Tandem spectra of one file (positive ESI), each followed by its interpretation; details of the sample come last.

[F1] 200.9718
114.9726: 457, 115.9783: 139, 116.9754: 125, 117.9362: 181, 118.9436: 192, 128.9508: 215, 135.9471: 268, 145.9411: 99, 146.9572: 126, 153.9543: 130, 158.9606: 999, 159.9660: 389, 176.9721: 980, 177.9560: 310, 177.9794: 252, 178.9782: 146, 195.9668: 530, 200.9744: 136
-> Likely inorganic or metal-containing ion. Retention 896 s.

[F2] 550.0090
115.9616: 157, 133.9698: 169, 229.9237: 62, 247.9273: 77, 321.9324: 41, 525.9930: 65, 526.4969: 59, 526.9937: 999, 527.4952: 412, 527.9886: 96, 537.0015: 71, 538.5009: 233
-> Likely inorganic or metal-containing ion. A better scan would help confirm this. Retention 896 s.

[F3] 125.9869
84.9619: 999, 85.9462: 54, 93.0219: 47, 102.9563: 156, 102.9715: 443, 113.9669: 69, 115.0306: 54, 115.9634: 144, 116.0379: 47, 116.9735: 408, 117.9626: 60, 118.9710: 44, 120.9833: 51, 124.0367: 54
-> Likely inorganic or metal-containing ion. Retention 893 s.

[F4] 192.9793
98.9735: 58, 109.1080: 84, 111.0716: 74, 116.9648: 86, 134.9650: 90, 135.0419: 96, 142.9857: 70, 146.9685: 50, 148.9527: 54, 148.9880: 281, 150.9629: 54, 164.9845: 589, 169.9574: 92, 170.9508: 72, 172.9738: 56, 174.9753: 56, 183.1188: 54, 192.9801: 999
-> Likely inorganic or metal-containing ion. Retention 896 s.

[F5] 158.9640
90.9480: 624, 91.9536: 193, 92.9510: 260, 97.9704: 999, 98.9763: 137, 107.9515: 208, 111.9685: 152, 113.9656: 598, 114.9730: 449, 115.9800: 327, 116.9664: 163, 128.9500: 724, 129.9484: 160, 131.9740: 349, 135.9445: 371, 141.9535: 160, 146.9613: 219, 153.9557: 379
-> Likely inorganic or metal-containing ion. Retention 900 s.

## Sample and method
Organism or sample type: Mus musculus
Acquired on: maXis
Preparation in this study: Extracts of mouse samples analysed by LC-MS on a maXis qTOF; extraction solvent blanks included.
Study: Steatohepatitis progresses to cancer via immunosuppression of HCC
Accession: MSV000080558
